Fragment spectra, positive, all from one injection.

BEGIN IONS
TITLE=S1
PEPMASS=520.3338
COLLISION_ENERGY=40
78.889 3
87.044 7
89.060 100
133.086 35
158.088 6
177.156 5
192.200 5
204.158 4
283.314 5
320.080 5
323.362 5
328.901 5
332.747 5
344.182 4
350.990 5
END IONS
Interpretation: Small ions: 133.086 C6H13O3+, 89.060 C4H9O2+, 87.044 C4H7O2+. No confident formula. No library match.

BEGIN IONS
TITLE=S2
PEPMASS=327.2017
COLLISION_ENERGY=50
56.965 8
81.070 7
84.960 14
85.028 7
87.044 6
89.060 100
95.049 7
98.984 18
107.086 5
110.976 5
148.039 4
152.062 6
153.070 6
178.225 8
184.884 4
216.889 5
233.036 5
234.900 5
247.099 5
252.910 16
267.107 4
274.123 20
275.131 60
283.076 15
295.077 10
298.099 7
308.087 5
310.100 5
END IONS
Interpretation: Ion formula C14H31O8+; adduct and structure open. A better scan would help confirm this. Much of the strong signal is not assigned to this ion.

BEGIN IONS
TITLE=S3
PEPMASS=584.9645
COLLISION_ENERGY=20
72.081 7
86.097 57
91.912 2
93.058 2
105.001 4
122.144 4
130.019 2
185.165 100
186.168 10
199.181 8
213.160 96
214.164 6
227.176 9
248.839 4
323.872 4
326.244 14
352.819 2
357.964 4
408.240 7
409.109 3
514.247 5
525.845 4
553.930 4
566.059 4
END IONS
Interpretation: Small ions: 86.097 C5H12N+, 72.081 C4H10N+. No confident formula. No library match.

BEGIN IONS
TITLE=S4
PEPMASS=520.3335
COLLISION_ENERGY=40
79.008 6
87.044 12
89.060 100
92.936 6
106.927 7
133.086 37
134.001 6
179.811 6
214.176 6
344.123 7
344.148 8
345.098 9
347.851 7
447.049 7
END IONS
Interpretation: Tentative composition C22H50NO12+. The call may need more than this one scan. Estimated probability 0.66.
Candidates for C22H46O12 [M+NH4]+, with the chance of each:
- 0.37 undecaethylene glycol, OCCOCCOCCOCCOCCOCCOCCOCCOCCOCCOCCO
- 0.63 none of these

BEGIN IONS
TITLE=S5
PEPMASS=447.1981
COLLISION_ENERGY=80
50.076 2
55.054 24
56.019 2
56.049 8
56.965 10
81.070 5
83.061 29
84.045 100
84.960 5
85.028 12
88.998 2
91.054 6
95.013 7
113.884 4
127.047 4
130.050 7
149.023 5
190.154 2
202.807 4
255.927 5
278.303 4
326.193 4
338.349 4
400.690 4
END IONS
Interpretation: Ion formula C19H31N2O10+; adduct and structure open. Likely class: Carboxylic acids and derivatives. A better scan would help confirm this. Estimated probability 0.97.

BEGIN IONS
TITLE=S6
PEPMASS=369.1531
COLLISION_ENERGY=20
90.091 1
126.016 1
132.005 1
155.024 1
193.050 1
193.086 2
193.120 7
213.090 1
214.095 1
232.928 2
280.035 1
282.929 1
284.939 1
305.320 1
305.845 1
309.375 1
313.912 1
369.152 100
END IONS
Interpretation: Losses from the precursor: C6H8O6 to 193.120. C16H26NaO8+; most likely C16H26O8 as [M+Na]+. No structure assigned. A better scan would help confirm this. Estimated probability 0.92.

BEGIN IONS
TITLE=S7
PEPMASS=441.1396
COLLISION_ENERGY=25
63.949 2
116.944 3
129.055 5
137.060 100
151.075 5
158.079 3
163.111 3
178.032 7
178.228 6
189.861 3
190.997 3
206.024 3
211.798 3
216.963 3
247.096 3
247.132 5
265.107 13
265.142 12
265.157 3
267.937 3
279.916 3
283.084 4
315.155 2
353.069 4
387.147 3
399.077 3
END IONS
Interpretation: Losses from the precursor: C6H8O6 to 265.107. Small ions: 137.060 C8H9O2+. No confident formula. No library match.

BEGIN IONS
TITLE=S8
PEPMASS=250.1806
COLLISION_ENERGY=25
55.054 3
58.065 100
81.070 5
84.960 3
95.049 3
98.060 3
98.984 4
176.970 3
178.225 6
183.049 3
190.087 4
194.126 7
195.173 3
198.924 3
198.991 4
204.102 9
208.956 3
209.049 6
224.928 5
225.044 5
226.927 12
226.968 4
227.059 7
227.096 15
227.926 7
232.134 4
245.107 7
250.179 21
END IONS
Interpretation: Fragments: 81.070 C6H9+, 58.065 C3H8N+. [M+H]+ of C15H23NO2; best candidate, uncertain: N,O-Desmethyltramadol, CN(C)CC1CCCCC1(O)c1cccc(O)c1. Estimated probability 0.56.
Candidates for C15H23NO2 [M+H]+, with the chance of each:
- 0.56 N,O-Desmethyltramadol, CN(C)CC1CCCCC1(O)c1cccc(O)c1
- 0.04 COc1cccc(C2(O)CCCC2CN(C)C)c1
- 0.40 none of these

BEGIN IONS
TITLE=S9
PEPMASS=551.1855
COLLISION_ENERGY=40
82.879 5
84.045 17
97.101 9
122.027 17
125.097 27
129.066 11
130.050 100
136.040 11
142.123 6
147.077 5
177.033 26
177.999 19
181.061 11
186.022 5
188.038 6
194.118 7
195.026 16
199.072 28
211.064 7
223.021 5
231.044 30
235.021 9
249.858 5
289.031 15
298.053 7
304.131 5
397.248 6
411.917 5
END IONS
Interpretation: Small ions: 130.050 C5H8NO3+, 129.066 C5H9N2O2+, 125.097 C8H13O+, 97.101 C7H13+, 84.045 C4H6NO+. No confident formula. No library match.

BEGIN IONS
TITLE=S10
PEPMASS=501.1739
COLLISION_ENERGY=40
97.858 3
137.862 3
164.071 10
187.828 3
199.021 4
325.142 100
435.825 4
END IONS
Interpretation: Losses from the precursor: C6H8O6 to 325.142. Fragments: 325.142 C18H22NaO4+, 199.021 C6H8NaO6+. Tentative composition C24H30NaO10+. Estimated probability 0.66.

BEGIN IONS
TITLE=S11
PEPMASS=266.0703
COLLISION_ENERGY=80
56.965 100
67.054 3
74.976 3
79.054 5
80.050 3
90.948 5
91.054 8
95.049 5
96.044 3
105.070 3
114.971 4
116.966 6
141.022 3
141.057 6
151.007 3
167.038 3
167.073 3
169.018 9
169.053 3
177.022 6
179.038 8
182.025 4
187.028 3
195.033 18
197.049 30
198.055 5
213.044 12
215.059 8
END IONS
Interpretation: Reads as calcium adduct ion (CaC11H16NO4+). A better scan would help confirm this. Estimated probability 0.76.

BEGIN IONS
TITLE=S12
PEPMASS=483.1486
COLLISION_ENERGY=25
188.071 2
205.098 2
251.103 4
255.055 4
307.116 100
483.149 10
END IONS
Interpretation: Losses from the precursor: C6H8O6 to 307.116. Tentative composition C20H28NaO12+. A better scan would help confirm this. Estimated probability 0.89.

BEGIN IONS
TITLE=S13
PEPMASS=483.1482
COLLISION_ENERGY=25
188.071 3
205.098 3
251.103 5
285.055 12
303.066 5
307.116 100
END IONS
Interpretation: Losses from the precursor: C6H8O6 to 307.116. Tentative composition C20H28NaO12+. Estimated probability 0.62.

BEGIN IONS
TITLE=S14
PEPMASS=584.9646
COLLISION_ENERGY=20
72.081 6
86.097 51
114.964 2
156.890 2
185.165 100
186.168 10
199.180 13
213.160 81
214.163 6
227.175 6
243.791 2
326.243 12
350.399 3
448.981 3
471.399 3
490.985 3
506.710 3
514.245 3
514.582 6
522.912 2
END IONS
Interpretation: Small ions: 86.097 C5H12N+, 72.081 C4H10N+. No confident formula. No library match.

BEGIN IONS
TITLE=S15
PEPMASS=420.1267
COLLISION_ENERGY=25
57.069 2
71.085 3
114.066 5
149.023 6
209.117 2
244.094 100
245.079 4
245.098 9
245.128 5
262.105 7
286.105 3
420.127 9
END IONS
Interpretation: Losses from the precursor: C6H8O6 to 244.094. Small ions: 149.023 C8H5O3+. No confident formula. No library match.

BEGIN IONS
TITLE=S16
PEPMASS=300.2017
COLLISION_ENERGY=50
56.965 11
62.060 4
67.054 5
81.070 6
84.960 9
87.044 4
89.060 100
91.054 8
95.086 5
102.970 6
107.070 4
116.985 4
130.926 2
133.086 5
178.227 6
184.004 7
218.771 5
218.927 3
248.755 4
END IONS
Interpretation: Fragments: 133.086 C6H13O3+, 95.086 C7H11+, 91.054 C7H7+, 89.060 C4H9O2+, 81.070 C6H9+, 67.054 C5H7+. [M+NH4]+ of C12H26O7, probably Hexaethylene glycol, OCCOCCOCCOCCOCCOCCO. Likely class: Organooxygen compounds. Estimated probability 0.83.
Candidates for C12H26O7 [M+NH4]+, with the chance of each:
- 0.83 Hexaethylene glycol, OCCOCCOCCOCCOCCOCCO
- 0.17 none of these

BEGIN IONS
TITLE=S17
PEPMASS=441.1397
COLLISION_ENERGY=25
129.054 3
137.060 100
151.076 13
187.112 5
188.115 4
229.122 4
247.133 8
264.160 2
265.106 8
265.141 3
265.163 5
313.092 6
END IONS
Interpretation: Small ions: 151.076 C9H11O2+, 137.060 C8H9O2+. No confident formula. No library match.

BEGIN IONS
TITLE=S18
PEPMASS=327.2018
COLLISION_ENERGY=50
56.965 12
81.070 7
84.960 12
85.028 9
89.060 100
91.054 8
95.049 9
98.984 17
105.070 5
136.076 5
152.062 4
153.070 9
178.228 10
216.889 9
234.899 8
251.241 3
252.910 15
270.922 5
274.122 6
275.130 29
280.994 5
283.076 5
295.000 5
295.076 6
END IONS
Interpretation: Fragments: 95.049 C6H7O+, 89.060 C4H9O2+. [M+H]+ of C14H30O8; best candidate, uncertain: heptaethylene glycol, OCCOCCOCCOCCOCCOCCOCCO. Likely class: Organooxygen compounds. Estimated probability 0.61.
Candidates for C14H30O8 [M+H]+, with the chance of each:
- 0.61 heptaethylene glycol, OCCOCCOCCOCCOCCOCCOCCO
- 0.39 none of these

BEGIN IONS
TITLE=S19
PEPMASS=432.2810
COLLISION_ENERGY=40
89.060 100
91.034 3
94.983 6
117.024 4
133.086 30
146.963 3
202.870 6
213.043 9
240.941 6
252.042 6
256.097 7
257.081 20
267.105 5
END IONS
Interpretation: Assigned ions: 133.086 C6H13O3+, 89.060 C4H9O2+. Tentative composition C18H42NO10+. Estimated probability 0.73.

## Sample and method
Study organism: Homo sapiens
Project: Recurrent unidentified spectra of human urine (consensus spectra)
